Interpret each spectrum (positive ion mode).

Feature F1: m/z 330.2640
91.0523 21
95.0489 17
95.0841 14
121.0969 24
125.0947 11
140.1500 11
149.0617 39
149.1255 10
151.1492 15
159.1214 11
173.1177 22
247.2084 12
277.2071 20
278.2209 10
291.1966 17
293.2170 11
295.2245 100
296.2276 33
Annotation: Tentative composition C18H36NO4+. Retention 5.3 min.

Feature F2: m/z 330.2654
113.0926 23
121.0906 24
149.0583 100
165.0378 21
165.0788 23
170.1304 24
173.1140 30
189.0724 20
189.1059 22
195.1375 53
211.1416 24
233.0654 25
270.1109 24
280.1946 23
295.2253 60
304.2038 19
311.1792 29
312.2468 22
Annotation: Ion formula C18H36NO4+; adduct and structure open. A better scan would help confirm this. Some main peaks are unassigned, so the spectrum may be mixed. Retention 5.3 min.

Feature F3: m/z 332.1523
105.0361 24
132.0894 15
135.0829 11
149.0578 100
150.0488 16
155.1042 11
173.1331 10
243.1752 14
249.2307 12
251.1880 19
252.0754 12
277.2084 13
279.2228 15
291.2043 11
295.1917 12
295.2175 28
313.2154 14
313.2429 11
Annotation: Tentative composition C18H22NO5+. A better scan would help confirm this. Some main peaks are unassigned, so the spectrum may be mixed. Retention 5.3 min.

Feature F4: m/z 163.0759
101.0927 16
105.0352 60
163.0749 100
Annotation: Tentative composition C10H11O2+. (p = 0.62). Retention 5.3 min.
Structure candidates, most likely first: Benzoylacetone, CC(=O)CC(=O)c1ccccc1 as [M+H]+: 0.15; Allyl benzoate, C=CCOC(=O)c1ccccc1 as [M+H]+: 0.07; 3-hydroxypropyl benzoate, O=C(OCCCO)c1ccccc1 as [M+H-H2O]+: 0.07; other: 0.71

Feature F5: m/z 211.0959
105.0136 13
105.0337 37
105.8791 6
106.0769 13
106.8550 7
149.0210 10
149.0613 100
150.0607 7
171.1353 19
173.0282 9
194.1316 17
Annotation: [M+H]+ of C11H14O4; best candidate, uncertain: 2-(2-Hydroxyethoxy)ethyl benzoate, O=C(OCCOCCO)c1ccccc1. (p = 0.65). Retention 5.3 min.
Structure candidates for C11H14O4 [M+H]+, most likely first: 2-(2-Hydroxyethoxy)ethyl benzoate, O=C(OCCOCCO)c1ccccc1: 0.65; other: 0.35

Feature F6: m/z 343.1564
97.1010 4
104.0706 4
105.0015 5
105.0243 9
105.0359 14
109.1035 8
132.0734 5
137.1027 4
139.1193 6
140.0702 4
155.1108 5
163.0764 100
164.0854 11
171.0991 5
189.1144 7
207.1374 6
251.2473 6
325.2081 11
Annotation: Tentatively Di(propylene glycol) dibenzoate, CC(COCC(C)OC(=O)c1ccccc1)OC(=O)c1ccccc1 or a related isomer (C20H22O5, [M+H]+). A better scan would help confirm this. (p = 0.69). Retention 5.3 min.
Structure candidates for C20H22O5 [M+H]+, most likely first: Di(propylene glycol) dibenzoate, CC(COCC(C)OC(=O)c1ccccc1)OC(=O)c1ccccc1: 0.35; 2-(2-benzoyloxypropoxy)propyl benzoate, CC(COC(=O)c1ccccc1)OCC(C)OC(=O)c1ccccc1: 0.04; 3-(3-benzoyloxypropoxy)propyl benzoate, O=C(OCCCOCCCOC(=O)c1ccccc1)c1ccccc1: 0.04; other: 0.57

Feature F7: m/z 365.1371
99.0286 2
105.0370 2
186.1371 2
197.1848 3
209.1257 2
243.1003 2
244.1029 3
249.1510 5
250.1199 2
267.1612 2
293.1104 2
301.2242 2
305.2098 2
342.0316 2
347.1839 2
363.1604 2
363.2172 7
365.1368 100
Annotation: Tentative composition C20H22NaO5+. Another ion of the same compound would help confirm this. Retention 5.3 min.

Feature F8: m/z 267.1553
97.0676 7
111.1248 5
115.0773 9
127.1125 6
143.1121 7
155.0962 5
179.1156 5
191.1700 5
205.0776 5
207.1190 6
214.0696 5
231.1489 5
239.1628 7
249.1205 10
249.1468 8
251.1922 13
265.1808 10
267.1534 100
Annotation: Losses from the precursor: H2O to 249.1468, CO to 239.1628. Retention 5.4 min.

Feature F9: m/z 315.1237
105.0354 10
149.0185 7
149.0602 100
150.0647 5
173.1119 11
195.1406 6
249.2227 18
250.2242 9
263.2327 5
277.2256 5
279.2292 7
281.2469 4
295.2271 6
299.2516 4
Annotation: Likely Diethylene glycol dibenzoate, O=C(OCCOCCOC(=O)c1ccccc1)c1ccccc1 (C18H18O5, [M+H]+). A better scan would help confirm this. (p = 0.83). Retention 5.4 min.
Structure candidates for C18H18O5 [M+H]+, most likely first: Diethylene glycol dibenzoate, O=C(OCCOCCOC(=O)c1ccccc1)c1ccccc1: 0.83; other: 0.17

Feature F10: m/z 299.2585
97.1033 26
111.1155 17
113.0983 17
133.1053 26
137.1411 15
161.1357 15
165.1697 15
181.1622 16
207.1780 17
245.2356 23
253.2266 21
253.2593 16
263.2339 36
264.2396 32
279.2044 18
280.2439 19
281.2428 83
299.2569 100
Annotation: Ion formula C18H35O3+; adduct and structure open. A better scan would help confirm this. Some main peaks are unassigned, so the spectrum may be mixed. Retention 5.5 min.

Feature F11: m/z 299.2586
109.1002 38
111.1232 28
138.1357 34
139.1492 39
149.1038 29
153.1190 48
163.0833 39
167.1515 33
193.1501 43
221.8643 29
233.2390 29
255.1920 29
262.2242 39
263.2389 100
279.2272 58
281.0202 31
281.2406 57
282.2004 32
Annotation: Losses from the precursor: 2 H2O to 263.2389. Tentative composition C18H35O3+. Some main peaks are unassigned, so the spectrum may be mixed. Retention 5.5 min.

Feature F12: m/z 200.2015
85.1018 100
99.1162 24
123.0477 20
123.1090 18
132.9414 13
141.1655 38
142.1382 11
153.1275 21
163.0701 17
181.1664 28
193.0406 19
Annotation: Tentative composition C12H26NO+. (p = 0.75). Retention 5.5 min.

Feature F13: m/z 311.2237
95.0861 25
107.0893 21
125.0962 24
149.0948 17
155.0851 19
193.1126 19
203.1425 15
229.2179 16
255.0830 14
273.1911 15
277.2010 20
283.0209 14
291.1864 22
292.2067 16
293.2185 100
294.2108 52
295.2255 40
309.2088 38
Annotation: Ion formula C18H31O4+; adduct and structure open. A better scan would help confirm this. Some main peaks are unassigned, so the spectrum may be mixed. Retention 5.5 min.

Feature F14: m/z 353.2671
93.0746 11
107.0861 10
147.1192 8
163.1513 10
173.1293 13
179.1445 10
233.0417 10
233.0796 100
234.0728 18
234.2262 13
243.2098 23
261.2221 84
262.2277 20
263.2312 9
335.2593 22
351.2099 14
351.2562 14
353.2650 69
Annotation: Losses from the precursor: H2O to 335.2593. C21H37O4+; most likely C21H36O4 as [M+H]+. No structure assigned. Retention 5.6 min.

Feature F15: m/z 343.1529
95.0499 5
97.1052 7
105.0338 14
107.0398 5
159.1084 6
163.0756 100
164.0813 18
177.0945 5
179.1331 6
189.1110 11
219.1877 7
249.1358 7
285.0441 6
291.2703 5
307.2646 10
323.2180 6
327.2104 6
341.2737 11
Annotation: Likely Di(propylene glycol) dibenzoate, CC(COCC(C)OC(=O)c1ccccc1)OC(=O)c1ccccc1 or a close isomer (C20H22O5, [M+H]+). (p = 0.75). Retention 5.6 min.
Structure candidates for C20H22O5 [M+H]+, most likely first: Di(propylene glycol) dibenzoate, CC(COCC(C)OC(=O)c1ccccc1)OC(=O)c1ccccc1: 0.43; other: 0.57

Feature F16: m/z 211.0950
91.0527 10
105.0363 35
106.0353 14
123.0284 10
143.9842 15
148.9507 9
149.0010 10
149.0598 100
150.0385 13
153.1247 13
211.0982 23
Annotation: Likely 2-(2-Hydroxyethoxy)ethyl benzoate, O=C(OCCOCCO)c1ccccc1 (C11H14O4, [M+H]+). Likely class: Benzene and substituted derivatives. A better scan would help confirm this. (p = 0.76). Retention 5.6 min.
Structure candidates for C11H14O4 [M+H]+, most likely first: 2-(2-Hydroxyethoxy)ethyl benzoate, O=C(OCCOCCO)c1ccccc1: 0.76; other: 0.24

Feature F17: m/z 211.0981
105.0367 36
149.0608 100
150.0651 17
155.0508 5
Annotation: Likely 2-(2-Hydroxyethoxy)ethyl benzoate, O=C(OCCOCCO)c1ccccc1 (C11H14O4, [M+H]+). Likely class: Benzene and substituted derivatives. (p = 0.76). Retention 5.6 min.
Structure candidates for C11H14O4 [M+H]+, most likely first: 2-(2-Hydroxyethoxy)ethyl benzoate, O=C(OCCOCCO)c1ccccc1: 0.76; other: 0.24

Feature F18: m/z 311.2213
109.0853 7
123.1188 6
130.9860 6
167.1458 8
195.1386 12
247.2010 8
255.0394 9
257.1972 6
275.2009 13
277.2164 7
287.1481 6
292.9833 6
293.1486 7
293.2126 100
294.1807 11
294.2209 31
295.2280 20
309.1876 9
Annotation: Losses from the precursor: H2O to 293.2126, 2 H2O to 275.2009. C18H31O4+; most likely C18H30O4 as [M+H]+. No structure assigned. (p = 0.81). Retention 5.7 min.

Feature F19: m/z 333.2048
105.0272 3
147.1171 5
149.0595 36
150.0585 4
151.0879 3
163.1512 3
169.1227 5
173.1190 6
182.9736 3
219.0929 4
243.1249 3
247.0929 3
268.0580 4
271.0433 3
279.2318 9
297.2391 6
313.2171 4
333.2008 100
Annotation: C18H30NaO4+; most likely C18H30O4 as [M+Na]+. No structure assigned. Another ion of the same compound would help confirm this. (p = 0.70). Retention 5.7 min.

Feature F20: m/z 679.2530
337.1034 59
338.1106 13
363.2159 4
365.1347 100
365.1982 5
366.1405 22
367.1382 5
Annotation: C38H40NaO10+; most likely C19H20O5 as [2M+Na]+. No structure assigned. Another ion of the same compound would help confirm this. (p = 0.73). Retention 5.7 min.

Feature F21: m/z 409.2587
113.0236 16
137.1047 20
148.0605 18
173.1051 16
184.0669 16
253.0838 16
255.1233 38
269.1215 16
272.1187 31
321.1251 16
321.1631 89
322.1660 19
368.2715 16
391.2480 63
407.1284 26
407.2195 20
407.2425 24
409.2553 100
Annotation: Losses from the precursor: H2O to 391.2480. Tentative composition C23H37O6+. Another ion of the same compound would help confirm this. Some main peaks are unassigned, so the spectrum may be mixed. Retention 5.7 min.

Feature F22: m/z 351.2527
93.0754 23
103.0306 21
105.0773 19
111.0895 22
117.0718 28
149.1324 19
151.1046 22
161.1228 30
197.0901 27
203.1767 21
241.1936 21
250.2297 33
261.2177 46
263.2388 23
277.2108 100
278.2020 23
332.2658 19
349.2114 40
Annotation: Tentative composition C21H35O4+. A better scan would help confirm this. Some main peaks are unassigned, so the spectrum may be mixed. Retention 5.7 min.

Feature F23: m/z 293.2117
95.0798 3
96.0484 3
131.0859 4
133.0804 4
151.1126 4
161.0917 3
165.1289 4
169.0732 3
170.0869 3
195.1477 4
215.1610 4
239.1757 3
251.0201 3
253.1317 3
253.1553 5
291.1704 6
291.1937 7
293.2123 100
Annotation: Tentative composition C18H29O3+. A better scan would help confirm this. Retention 5.7 min.

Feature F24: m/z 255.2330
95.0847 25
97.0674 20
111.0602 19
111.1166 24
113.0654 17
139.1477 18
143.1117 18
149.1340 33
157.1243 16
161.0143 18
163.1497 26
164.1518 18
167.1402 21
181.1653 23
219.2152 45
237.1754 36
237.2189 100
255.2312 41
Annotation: Tentative composition C16H31O2+. Some main peaks are unassigned, so the spectrum may be mixed. Retention 5.7 min.

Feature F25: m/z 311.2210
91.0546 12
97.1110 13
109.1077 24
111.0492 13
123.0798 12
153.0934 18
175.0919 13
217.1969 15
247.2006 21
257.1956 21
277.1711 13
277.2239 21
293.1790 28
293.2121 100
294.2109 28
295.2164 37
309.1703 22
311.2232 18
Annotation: Losses from the precursor: H2O to 293.2121. Tentative composition C18H31O4+. Some main peaks are unassigned, so the spectrum may be mixed. Retention 5.7 min.

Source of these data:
Organism: Homo sapiens
MS platform: maXis
Method: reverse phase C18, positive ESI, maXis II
Treatment: decomposition of donor body outdoors
Material: skin swab
Extract: 80% methanol
Clinical group: deceased
Dataset: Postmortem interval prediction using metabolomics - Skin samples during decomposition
